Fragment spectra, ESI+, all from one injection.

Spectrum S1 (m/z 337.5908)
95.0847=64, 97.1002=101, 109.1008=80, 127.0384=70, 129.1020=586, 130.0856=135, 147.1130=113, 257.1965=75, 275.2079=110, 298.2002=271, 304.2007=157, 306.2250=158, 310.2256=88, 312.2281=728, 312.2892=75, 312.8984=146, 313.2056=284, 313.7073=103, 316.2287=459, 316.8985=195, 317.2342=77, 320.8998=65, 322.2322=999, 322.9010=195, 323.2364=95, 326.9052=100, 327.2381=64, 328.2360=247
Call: Fragments with one fitting formula: 97.1002 C7H13+. RT = 6.5 min

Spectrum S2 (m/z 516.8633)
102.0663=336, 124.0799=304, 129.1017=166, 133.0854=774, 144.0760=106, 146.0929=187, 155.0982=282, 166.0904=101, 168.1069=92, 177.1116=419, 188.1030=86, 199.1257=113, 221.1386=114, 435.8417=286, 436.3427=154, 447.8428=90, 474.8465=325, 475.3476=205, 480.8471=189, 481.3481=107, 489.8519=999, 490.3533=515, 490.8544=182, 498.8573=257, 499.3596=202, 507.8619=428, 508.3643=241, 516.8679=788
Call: Neutral losses: H2O to 498.8573, HCN to 489.8519. RT = 6.5 min

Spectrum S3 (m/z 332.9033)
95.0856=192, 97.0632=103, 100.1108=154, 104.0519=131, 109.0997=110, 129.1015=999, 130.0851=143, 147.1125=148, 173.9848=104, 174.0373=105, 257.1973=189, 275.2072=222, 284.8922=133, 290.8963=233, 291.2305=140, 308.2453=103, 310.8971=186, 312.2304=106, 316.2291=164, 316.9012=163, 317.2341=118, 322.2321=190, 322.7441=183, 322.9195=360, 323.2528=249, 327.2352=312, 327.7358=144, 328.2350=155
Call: Fragments with one fitting formula: 100.1108 C6H14N+, 95.0856 C7H11+. RT = 6.5 min

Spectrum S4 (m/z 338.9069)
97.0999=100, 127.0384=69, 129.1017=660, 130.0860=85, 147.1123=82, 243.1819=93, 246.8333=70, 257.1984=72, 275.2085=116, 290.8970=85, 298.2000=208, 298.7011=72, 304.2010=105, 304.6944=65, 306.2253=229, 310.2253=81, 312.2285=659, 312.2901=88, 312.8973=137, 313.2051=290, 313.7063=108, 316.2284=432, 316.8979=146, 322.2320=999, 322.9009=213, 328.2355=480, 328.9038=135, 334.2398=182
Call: Fragments with one fitting formula: 97.0999 C7H13+. RT = 6.5 min

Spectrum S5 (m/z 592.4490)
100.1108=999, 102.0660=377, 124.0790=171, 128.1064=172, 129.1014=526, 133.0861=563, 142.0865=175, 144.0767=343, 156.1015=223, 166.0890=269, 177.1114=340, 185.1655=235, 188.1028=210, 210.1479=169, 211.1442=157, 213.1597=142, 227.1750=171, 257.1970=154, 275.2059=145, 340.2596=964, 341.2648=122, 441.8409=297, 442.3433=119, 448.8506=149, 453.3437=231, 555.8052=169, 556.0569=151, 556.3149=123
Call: Fragments with one fitting formula: 100.1108 C6H14N+. RT = 6.9 min

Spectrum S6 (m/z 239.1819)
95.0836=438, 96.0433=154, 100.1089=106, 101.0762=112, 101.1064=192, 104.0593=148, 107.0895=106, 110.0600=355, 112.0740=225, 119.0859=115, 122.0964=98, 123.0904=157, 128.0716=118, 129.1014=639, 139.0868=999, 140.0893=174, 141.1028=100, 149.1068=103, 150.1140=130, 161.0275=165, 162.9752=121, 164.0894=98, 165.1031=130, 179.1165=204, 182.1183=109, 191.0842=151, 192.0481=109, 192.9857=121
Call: Fragments with one fitting formula: 101.1064 C5H13N2+. RT = 6.1 min

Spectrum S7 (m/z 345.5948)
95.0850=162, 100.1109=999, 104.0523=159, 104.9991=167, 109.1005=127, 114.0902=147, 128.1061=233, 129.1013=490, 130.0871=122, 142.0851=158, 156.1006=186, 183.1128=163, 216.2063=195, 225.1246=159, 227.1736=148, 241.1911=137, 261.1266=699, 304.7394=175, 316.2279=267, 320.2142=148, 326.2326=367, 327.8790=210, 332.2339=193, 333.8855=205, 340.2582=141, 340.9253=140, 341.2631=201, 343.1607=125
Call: Fragments with one fitting formula: 130.0871 C6H12NO2+, 100.1109 C6H14N+. RT = 6.0 min

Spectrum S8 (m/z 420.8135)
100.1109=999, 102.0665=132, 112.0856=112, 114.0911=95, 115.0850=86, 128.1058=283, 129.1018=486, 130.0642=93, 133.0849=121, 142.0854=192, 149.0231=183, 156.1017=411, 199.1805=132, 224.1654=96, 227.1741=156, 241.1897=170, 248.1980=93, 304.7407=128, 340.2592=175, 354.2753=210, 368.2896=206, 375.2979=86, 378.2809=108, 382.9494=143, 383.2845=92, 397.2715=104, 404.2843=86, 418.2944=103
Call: Fragments with one fitting formula: 115.0850 C5H11N2O+, 100.1109 C6H14N+. RT = 6.9 min

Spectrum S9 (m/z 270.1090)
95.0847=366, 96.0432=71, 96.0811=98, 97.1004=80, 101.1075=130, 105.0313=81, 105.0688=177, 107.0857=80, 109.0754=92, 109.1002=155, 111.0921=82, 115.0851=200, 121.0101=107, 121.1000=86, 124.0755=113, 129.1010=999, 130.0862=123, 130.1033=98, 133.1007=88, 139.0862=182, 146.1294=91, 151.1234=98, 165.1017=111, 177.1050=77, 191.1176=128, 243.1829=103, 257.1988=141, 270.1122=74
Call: Fragments with one fitting formula: 151.1234 C9H15N2+, 146.1294 C6H16N3O+, 115.0851 C5H11N2O+, 111.0921 C6H11N2+, 107.0857 C8H11+, 101.1075 C5H13N2+, 97.1004 C7H13+, 96.0811 C6H10N+. RT = 6.3 min

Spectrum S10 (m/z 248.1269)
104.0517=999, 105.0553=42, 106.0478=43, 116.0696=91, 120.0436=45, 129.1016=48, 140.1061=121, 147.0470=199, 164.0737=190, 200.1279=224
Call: Tentative composition C14H18NO3+. Some main peaks are unassigned, so the spectrum may be mixed. RT = 6.3 min

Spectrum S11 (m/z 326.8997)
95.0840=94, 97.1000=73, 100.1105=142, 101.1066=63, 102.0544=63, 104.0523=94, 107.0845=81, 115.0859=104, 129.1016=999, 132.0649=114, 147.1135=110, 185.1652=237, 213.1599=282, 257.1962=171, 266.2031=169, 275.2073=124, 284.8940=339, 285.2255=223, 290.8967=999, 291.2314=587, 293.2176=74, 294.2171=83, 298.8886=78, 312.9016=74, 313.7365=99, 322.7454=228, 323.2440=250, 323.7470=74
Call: Fragments with one fitting formula: 115.0859 C5H11N2O+, 102.0544 C4H8NO2+, 101.1066 C5H13N2+, 100.1105 C6H14N+, 97.1000 C7H13+. RT = 6.5 min

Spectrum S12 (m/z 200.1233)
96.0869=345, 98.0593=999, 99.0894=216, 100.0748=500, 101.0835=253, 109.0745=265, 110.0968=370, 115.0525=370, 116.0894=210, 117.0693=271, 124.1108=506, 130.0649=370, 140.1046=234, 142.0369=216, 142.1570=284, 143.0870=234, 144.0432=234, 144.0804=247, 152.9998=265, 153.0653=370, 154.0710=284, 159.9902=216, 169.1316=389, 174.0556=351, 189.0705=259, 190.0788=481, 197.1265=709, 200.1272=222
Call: Fragments with one fitting formula: 110.0968 C7H12N+. RT = 6.3 min

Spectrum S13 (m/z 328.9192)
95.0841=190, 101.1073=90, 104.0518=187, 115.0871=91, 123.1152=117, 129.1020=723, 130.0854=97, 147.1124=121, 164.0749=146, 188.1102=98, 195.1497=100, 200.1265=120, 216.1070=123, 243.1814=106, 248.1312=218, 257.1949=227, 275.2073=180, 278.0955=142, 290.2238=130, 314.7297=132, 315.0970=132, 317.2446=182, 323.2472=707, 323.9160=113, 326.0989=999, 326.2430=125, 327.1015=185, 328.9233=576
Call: Fragments with one fitting formula: 115.0871 C5H11N2O+, 101.1073 C5H13N2+. RT = 6.2 min

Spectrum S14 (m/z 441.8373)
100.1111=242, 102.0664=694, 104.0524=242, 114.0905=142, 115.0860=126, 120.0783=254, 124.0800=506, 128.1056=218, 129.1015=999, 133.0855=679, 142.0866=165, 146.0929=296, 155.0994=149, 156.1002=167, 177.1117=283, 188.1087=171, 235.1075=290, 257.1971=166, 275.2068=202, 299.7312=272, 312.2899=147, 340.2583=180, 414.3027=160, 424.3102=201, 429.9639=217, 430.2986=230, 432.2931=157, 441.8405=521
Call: Fragments with one fitting formula: 115.0860 C5H11N2O+, 100.1111 C6H14N+. RT = 7.0 min

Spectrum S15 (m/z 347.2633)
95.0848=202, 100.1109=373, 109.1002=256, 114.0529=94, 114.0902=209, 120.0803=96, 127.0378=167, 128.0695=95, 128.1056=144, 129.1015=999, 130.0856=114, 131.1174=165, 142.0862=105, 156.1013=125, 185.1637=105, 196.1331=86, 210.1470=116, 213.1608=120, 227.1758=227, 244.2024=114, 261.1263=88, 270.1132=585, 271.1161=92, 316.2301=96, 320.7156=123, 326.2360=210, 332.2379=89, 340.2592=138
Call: Fragments with one fitting formula: 100.1109 C6H14N+. RT = 6.2 min

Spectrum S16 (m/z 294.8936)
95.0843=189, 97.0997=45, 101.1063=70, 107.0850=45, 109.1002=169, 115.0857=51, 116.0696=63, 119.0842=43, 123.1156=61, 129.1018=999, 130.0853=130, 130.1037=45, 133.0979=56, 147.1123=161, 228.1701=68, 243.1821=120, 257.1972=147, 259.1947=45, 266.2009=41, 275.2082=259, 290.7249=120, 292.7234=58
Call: Unassigned. RT = 7.0 min

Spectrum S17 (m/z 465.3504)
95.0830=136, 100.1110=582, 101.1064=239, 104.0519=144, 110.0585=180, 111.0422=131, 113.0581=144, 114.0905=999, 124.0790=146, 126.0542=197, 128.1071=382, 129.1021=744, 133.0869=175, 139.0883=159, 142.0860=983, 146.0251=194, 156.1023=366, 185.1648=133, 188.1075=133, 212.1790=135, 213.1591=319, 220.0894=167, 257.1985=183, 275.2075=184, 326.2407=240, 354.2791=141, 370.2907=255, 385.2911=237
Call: Fragments with one fitting formula: 101.1064 C5H13N2+, 100.1110 C6H14N+. Ranked ion formulas (unconfirmed): C23H49N2O7+ (score 0.09, explains 85%). RT = 6.1 min

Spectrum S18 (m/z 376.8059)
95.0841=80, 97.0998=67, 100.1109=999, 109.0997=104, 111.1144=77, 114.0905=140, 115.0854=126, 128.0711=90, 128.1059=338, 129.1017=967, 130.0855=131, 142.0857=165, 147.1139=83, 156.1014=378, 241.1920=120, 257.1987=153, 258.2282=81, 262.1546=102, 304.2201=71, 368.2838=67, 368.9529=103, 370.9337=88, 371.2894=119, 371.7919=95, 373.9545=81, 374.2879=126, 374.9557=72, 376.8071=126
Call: Fragments with one fitting formula: 115.0854 C5H11N2O+, 111.1144 C8H15+, 100.1109 C6H14N+, 97.0998 C7H13+. RT = 6.5 min

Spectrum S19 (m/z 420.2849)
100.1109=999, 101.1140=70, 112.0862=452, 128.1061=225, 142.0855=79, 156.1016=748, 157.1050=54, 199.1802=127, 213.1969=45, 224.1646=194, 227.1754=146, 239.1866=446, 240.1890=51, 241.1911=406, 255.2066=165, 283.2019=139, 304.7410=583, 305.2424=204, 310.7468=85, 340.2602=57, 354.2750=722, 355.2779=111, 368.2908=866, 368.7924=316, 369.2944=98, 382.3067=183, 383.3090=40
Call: Fragments with one fitting formula: 100.1109 C6H14N+. Ranked ion formulas (unconfirmed): C28H38NO2+ (score 0.40, explains 73%). RT = 6.8 min

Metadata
Sample origin: Photorhabdus or Xenorhabdus
Acquired on: impact
Preparation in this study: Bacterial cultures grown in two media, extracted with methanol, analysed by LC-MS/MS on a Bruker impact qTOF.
Method: Bruker impact qTOF LC-MS/MS
Extract: methanol
Material: bacterial culture extract
Study: PhotoXeno Thai screen
